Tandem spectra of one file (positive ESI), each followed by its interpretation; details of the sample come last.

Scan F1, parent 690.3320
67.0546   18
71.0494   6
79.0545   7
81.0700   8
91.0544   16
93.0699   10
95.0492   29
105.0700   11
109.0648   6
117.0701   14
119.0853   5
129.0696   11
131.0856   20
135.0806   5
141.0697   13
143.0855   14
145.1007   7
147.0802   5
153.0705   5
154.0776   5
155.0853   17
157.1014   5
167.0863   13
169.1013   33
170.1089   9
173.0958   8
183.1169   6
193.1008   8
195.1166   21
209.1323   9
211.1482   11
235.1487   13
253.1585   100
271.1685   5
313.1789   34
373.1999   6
Likely formula C32H48O15 ([M+NH4]+, ion C32H52NO15+). tR 5.2 min.
Peaks:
67.0546 C5H7+
71.0494 C4H7O+
79.0545 C6H7+
81.0700 C6H9+
91.0544 C7H7+
93.0699 C7H9+
95.0492 C6H7O+
105.0700 C8H9+
109.0648 C7H9O+
117.0701 C9H9+
119.0853 C9H11+
129.0696 C10H9+
131.0856 C10H11+
135.0806 C9H11O+
141.0697 C11H9+
143.0855 C11H11+
145.1007 C11H13+
147.0802 C10H11O+
153.0705 C12H9+
155.0853 C12H11+
157.1014 C12H13+
167.0863 C13H11+
169.1013 C13H13+
173.0958 C12H13O+
183.1169 C14H15+
193.1008 C15H13+
195.1166 C15H15+
209.1323 C16H17+
211.1482 C16H19+
235.1487 C18H19+
253.1585 C18H21O+
271.1685 C18H23O2+
313.1789 C20H25O3+
373.1999 C22H29O5+

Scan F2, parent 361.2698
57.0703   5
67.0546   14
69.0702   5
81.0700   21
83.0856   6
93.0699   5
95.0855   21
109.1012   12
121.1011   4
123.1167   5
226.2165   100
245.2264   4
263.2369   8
Formula candidates: C18H37N2O5+ 0.57. If right, neutral C18H36N2O5, [M+H]+. Assuming C18H37N2O5+: fragment formulas: 226.2165 C14H28NO+, 123.1167 C9H15+, 109.1012 C8H13+, 95.0855 C7H11+, 93.0699 C7H9+, 83.0856 C6H11+, 81.0700 C6H9+, 69.0702 C5H9+, 67.0546 C5H7+, 57.0703 C4H9+. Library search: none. tR 5.2 min.

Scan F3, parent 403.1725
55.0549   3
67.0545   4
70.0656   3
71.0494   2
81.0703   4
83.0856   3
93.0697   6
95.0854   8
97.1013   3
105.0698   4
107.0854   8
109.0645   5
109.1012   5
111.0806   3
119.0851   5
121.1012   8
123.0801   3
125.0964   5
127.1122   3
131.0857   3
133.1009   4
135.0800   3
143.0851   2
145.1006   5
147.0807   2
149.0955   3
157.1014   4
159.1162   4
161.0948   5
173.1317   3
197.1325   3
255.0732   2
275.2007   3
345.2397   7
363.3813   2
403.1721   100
By mass alone: 157.1014 C12H13+, 145.1006 C11H13+, 143.0851 C11H11+, 135.0800 C9H11O+, 133.1009 C10H13+, 131.0857 C10H11+, 127.1122 C8H15O+, 125.0964 C8H13O+, 123.0801 C8H11O+, 119.0851 C9H11+, 111.0806 C7H11O+, 109.1012 C8H13+, 109.0645 C7H9O+, 107.0854 C8H11+, 105.0698 C8H9+, 97.1013 C7H13+, 95.0854 C7H11+, 93.0697 C7H9+, 83.0856 C6H11+, 81.0703 C6H9+, 71.0494 C4H7O+, 70.0656 C4H8N+, 67.0545 C5H7+. Often a marker: 70.0656 (proline immonium); isomers are possible. No formula scored well. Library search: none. tR 5.4 min.

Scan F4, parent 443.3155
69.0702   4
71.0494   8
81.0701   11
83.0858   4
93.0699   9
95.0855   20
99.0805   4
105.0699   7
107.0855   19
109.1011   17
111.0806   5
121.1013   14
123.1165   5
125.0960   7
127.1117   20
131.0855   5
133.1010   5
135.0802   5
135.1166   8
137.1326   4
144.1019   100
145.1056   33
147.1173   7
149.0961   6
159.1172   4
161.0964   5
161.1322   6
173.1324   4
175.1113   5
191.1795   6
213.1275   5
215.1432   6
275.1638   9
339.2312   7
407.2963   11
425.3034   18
Composition C28H43O4+; not identified further. tR 5.4 min.

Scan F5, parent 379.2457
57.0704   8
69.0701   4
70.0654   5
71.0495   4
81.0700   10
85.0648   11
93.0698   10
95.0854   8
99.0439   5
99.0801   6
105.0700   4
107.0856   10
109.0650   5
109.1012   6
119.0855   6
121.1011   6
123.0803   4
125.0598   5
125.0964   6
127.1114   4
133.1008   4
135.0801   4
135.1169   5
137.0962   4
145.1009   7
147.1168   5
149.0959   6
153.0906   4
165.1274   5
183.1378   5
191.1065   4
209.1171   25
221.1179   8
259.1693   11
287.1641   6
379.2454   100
By mass alone: 165.1274 C11H17O+, 149.0959 C10H13O+, 147.1168 C11H15+, 145.1009 C11H13+, 137.0962 C9H13O+, 135.1169 C10H15+, 135.0801 C9H11O+, 133.1008 C10H13+, 127.1114 C8H15O+, 125.0964 C8H13O+, 125.0598 C7H9O2+, 123.0803 C8H11O+, 119.0855 C9H11+, 109.1012 C8H13+, 109.0650 C7H9O+, 107.0856 C8H11+, 105.0700 C8H9+, 99.0801 C6H11O+, 99.0439 C5H7O2+, 95.0854 C7H11+, 93.0698 C7H9+, 85.0648 C5H9O+, 81.0700 C6H9+, 71.0495 C4H7O+, 70.0654 C4H8N+, 69.0701 C5H9+. Often a marker: 70.0654 (proline immonium); isomers are possible. No formula scored well. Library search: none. tR 5.2 min.

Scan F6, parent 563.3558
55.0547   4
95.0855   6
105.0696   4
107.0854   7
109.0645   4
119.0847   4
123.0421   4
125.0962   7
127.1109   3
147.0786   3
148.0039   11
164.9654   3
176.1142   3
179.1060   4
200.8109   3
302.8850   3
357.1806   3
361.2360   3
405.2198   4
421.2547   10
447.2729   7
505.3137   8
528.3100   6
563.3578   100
Ion formula probably C30H52NaO8+. This scan alone may not settle the call. tR 5.4 min.
Peaks:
55.0547 C4H7+
95.0855 C7H11+
105.0696 C8H9+
107.0854 C8H11+
109.0645 C7H9O+
119.0847 C9H11+
123.0421 C5H8NaO2+
125.0962 C8H13O+
127.1109 C8H15O+
147.0786 C8H12NaO+
179.1060 C11H15O2+
361.2360 C20H34NaO4+
421.2547 C22H38NaO6+
447.2729 C24H40NaO6+
505.3137 C27H46NaO7+
563.3578 precursor

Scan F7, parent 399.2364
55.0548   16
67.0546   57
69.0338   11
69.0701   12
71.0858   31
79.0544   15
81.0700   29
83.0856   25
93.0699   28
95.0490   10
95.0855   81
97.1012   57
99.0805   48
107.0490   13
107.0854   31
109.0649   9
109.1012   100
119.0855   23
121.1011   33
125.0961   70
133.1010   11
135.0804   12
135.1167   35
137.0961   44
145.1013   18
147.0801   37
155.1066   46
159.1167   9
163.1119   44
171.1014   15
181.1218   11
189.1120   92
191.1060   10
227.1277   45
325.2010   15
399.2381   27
Likely formula C21H34O7 ([M+H]+, ion C21H35O7+). This scan alone may not settle the call. tR 5.2 min.
Peaks:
55.0548 C4H7+
67.0546 C5H7+
69.0338 C4H5O+
69.0701 C5H9+
71.0858 C5H11+
79.0544 C6H7+
81.0700 C6H9+
83.0856 C6H11+
93.0699 C7H9+
95.0490 C6H7O+
95.0855 C7H11+
97.1012 C7H13+
99.0805 C6H11O+
107.0490 C7H7O+
107.0854 C8H11+
109.0649 C7H9O+
109.1012 C8H13+
119.0855 C9H11+
125.0961 C8H13O+
133.1010 C10H13+
135.0804 C9H11O+
135.1167 C10H15+
137.0961 C9H13O+
145.1013 C11H13+
147.0801 C10H11O+
155.1066 C9H15O2+
159.1167 C12H15+
163.1119 C11H15O+
171.1014 C9H15O3+
181.1218 C11H17O2+
189.1120 C9H17O4+
191.1060 C12H15O2+
227.1277 C12H19O4+
325.2010 C18H29O5+
399.2381 precursor

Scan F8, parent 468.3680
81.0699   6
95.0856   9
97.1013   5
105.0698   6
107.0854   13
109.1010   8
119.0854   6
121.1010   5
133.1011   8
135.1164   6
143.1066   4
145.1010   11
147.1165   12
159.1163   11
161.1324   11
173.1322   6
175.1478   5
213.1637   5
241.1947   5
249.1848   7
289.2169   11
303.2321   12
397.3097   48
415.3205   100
Ion formula probably C27H50NO5+. This scan alone may not settle the call. tR 5.3 min.
Candidates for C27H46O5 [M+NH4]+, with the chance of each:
28% trihydroxycholestanoic acid, CC(CCCC(C)C1CCC2C3C(O)CC4CC(O)CCC4(C)C3CC(O)C12C)C(=O)O
4% CC(CCCC(C)C1CC(O)C2C3C(O)CC4CC(O)CCC4(C)C3CCC12C)C(=O)O
4% CC(CCCC(C)C1C(O)CC2C3C(O)CC4CC(O)CCC4(C)C3CCC21C)C(=O)O
3% CCCC1C(O)C2C(CC(O)C3(C)C(C(C)CCC(=O)O)CCC23)C2(C)CCC(O)CC12
61% none of these
Peaks:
81.0699 C6H9+
95.0856 C7H11+
97.1013 C7H13+
105.0698 C8H9+
107.0854 C8H11+
109.1010 C8H13+
119.0854 C9H11+
133.1011 C10H13+
135.1164 C10H15+
143.1066 C8H15O2+
145.1010 C11H13+
147.1165 C11H15+
159.1163 C12H15+
161.1324 C12H17+
173.1322 C13H17+
175.1478 C13H19+
213.1637 C16H21+
241.1947 C18H25+
249.1848 C16H25O2+
397.3097 C27H41O2+
415.3205 C27H43O3+

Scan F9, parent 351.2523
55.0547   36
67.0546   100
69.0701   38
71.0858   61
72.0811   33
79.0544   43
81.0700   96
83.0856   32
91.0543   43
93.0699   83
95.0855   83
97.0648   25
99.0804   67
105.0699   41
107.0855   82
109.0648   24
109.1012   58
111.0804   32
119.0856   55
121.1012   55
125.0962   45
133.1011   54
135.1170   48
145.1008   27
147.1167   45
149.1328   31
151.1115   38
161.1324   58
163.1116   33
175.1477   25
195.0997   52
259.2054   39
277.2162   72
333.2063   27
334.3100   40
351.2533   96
Tentatively the lipid MG 18:3;O (C21H36O5, [M+H-H2O]+). tR 5.2 min.
Peaks:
55.0547 C4H7+
67.0546 C5H7+
69.0701 C5H9+
71.0858 C5H11+
79.0544 C6H7+
81.0700 C6H9+
83.0856 C6H11+
91.0543 C7H7+
93.0699 C7H9+
95.0855 C7H11+
97.0648 C6H9O+
99.0804 C6H11O+
105.0699 C8H9+
107.0855 C8H11+
109.0648 C7H9O+
109.1012 C8H13+
111.0804 C7H11O+
119.0856 C9H11+
125.0962 C8H13O+
133.1011 C10H13+
135.1170 C10H15+
145.1008 C11H13+
147.1167 C11H15+
149.1328 C11H17+
151.1115 C10H15O+
161.1324 C12H17+
163.1116 C11H15O+
175.1477 C13H19+
259.2054 C18H27O+
277.2162 C18H29O2+
351.2533 precursor

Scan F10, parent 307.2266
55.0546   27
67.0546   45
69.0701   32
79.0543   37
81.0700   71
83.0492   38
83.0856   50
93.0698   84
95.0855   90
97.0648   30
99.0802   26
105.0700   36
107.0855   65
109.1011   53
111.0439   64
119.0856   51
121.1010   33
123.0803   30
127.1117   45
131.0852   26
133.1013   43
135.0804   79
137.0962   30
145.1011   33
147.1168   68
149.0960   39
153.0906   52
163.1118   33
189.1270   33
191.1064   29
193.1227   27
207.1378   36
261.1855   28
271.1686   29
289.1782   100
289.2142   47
Composition C19H31O3+; not identified further. tR 5.3 min.
Peaks:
55.0546 C4H7+
67.0546 C5H7+
69.0701 C5H9+
79.0543 C6H7+
81.0700 C6H9+
83.0492 C5H7O+
83.0856 C6H11+
93.0698 C7H9+
95.0855 C7H11+
97.0648 C6H9O+
99.0802 C6H11O+
105.0700 C8H9+
107.0855 C8H11+
109.1011 C8H13+
111.0439 C6H7O2+
119.0856 C9H11+
123.0803 C8H11O+
127.1117 C8H15O+
131.0852 C10H11+
133.1013 C10H13+
135.0804 C9H11O+
137.0962 C9H13O+
145.1011 C11H13+
147.1168 C11H15+
149.0960 C10H13O+
153.0906 C9H13O2+
163.1118 C11H15O+
189.1270 C13H17O+
191.1064 C12H15O2+
193.1227 C12H17O2+
207.1378 C13H19O2+
261.1855 C17H25O2+

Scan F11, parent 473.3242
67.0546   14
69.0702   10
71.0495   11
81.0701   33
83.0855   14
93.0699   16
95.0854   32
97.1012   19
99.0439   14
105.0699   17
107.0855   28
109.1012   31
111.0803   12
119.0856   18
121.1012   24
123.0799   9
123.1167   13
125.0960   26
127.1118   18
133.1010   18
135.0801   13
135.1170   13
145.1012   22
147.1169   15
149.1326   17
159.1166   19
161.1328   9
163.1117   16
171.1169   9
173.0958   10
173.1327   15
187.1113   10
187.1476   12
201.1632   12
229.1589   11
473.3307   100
By mass alone: 173.1327 C13H17+, 171.1169 C13H15+, 163.1117 C11H15O+, 161.1328 C12H17+, 159.1166 C12H15+, 149.1326 C11H17+, 147.1169 C11H15+, 145.1012 C11H13+, 135.1170 C10H15+, 135.0801 C9H11O+, 133.1010 C10H13+, 127.1118 C8H15O+, 125.0960 C8H13O+, 123.1167 C9H15+, 123.0799 C8H11O+, 119.0856 C9H11+, 111.0803 C7H11O+, 109.1012 C8H13+, 107.0855 C8H11+, 105.0699 C8H9+, 99.0439 C5H7O2+, 97.1012 C7H13+, 95.0854 C7H11+, 93.0699 C7H9+, 83.0855 C6H11+, 81.0701 C6H9+, 71.0495 C4H7O+, 69.0702 C5H9+, 67.0546 C5H7+. No formula scored well. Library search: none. tR 5.3 min.

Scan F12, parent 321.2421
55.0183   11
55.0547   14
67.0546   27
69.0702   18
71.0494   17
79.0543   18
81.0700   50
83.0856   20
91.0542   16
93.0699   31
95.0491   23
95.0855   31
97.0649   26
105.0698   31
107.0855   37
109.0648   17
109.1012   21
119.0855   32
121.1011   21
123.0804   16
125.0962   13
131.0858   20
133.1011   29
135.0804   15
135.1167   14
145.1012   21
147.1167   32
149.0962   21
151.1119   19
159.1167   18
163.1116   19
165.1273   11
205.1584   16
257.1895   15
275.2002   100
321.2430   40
Tentatively the lipid FA 18:4;O ethyl ester (C20H32O3, [M+H]+). tR 5.2 min.
Peaks:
55.0183 C3H3O+
55.0547 C4H7+
67.0546 C5H7+
69.0702 C5H9+
71.0494 C4H7O+
79.0543 C6H7+
81.0700 C6H9+
83.0856 C6H11+
91.0542 C7H7+
93.0699 C7H9+
95.0491 C6H7O+
95.0855 C7H11+
97.0649 C6H9O+
105.0698 C8H9+
107.0855 C8H11+
109.0648 C7H9O+
109.1012 C8H13+
119.0855 C9H11+
123.0804 C8H11O+
125.0962 C8H13O+
131.0858 C10H11+
133.1011 C10H13+
135.0804 C9H11O+
135.1167 C10H15+
145.1012 C11H13+
147.1167 C11H15+
149.0962 C10H13O+
151.1119 C10H15O+
159.1167 C12H15+
163.1116 C11H15O+
165.1273 C11H17O+
205.1584 C14H21O+
257.1895 C18H25O+
275.2002 C18H27O2+
321.2430 precursor

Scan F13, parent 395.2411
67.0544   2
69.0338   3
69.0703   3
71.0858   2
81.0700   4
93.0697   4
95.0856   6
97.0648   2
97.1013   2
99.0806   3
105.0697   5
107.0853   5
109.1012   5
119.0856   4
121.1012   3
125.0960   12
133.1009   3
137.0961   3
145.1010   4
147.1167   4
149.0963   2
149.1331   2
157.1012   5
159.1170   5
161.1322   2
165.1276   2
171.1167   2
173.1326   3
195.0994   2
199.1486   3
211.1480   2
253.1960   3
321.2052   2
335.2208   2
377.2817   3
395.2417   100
Ion formula probably C25H32NO3+. What was isolated is the M+1 isotope of that ion. tR 5.2 min.

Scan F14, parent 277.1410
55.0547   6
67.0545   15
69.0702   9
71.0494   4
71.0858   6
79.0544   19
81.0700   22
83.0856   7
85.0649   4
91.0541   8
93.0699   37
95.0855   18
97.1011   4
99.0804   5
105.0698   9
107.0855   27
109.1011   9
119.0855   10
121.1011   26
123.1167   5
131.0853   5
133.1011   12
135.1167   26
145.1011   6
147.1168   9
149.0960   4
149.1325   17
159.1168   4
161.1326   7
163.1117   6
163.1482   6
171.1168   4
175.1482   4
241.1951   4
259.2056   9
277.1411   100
Likely formula C14H22O4 ([M+Na]+, ion C14H22NaO4+). tR 5.3 min.
Peaks:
55.0547 C4H7+
67.0545 C5H7+
69.0702 C5H9+
71.0494 C4H7O+
71.0858 C5H11+
79.0544 C6H7+
81.0700 C6H9+
83.0856 C6H11+
85.0649 C5H9O+
91.0541 C7H7+
93.0699 C7H9+
95.0855 C7H11+
97.1011 C7H13+
99.0804 C6H11O+
105.0698 C8H9+
107.0855 C8H11+
109.1011 C8H13+
119.0855 C9H11+
123.1167 C9H15+
131.0853 C10H11+
133.1011 C10H13+
135.1167 C10H15+
145.1011 C11H13+
147.1168 C11H15+
149.0960 C10H13O+
149.1325 C11H17+
159.1168 C12H15+
161.1326 C12H17+
163.1117 C11H15O+
163.1482 C12H19+
171.1168 C13H15+
175.1482 C13H19+
277.1411 precursor

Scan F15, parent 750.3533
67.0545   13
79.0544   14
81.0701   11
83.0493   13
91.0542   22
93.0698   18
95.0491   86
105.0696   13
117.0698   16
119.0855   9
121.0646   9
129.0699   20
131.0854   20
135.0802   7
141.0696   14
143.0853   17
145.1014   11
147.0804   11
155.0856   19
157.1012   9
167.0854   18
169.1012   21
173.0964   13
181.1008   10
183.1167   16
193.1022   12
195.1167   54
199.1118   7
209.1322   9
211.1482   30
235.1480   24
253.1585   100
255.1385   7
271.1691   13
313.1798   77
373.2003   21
Likely formula C34H52O17 ([M+NH4]+, ion C34H56NO17+). tR 5.3 min.
Peaks:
67.0545 C5H7+
79.0544 C6H7+
81.0701 C6H9+
83.0493 C5H7O+
91.0542 C7H7+
93.0698 C7H9+
95.0491 C6H7O+
105.0696 C8H9+
117.0698 C9H9+
119.0855 C9H11+
121.0646 C8H9O+
129.0699 C10H9+
131.0854 C10H11+
135.0802 C9H11O+
141.0696 C11H9+
143.0853 C11H11+
145.1014 C11H13+
147.0804 C10H11O+
155.0856 C12H11+
157.1012 C12H13+
167.0854 C13H11+
169.1012 C13H13+
173.0964 C12H13O+
181.1008 C14H13+
183.1167 C14H15+
195.1167 C15H15+
199.1118 C14H15O+
209.1322 C16H17+
211.1482 C16H19+
235.1480 C18H19+
253.1585 C18H21O+
255.1385 C17H19O2+
271.1691 C18H23O2+
313.1798 C20H25O3+
373.2003 C22H29O5+

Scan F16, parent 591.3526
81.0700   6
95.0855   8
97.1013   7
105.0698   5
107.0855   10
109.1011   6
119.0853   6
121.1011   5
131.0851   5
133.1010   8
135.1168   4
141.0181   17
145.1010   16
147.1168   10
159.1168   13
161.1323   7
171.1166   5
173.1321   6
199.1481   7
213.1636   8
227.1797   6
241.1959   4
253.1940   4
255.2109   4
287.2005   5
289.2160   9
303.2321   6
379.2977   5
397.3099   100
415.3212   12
Likely formula C33H54O11 ([M+H-2H2O]+, ion C33H51O9+). Likely class: Steroids and steroid derivatives. tR 5.3 min.
Candidates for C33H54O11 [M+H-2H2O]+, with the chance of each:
10% CC(CCCC(C)C1CCC2C3C(O)CC4CC(OC5OC(C(=O)O)C(O)C(O)C5O)CCC4(C)C3CC(O)C12C)C(=O)O (in silico)
90% none of these
Peaks:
81.0700 C6H9+
95.0855 C7H11+
97.1013 C7H13+
105.0698 C8H9+
107.0855 C8H11+
109.1011 C8H13+
119.0853 C9H11+
131.0851 C10H11+
133.1010 C10H13+
135.1168 C10H15+
141.0181 C6H5O4+
145.1010 C11H13+
147.1168 C11H15+
159.1168 C12H15+
161.1323 C12H17+
171.1166 C13H15+
173.1321 C13H17+
199.1481 C15H19+
213.1636 C16H21+
227.1797 C17H23+
241.1959 C18H25+
255.2109 C19H27+
287.2005 C19H27O2+
289.2160 C19H29O2+
303.2321 C20H31O2+
397.3099 C27H41O2+
415.3212 C27H43O3+

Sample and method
Source given for the study: environmental samples
Instrument: Q Exactive
Preparation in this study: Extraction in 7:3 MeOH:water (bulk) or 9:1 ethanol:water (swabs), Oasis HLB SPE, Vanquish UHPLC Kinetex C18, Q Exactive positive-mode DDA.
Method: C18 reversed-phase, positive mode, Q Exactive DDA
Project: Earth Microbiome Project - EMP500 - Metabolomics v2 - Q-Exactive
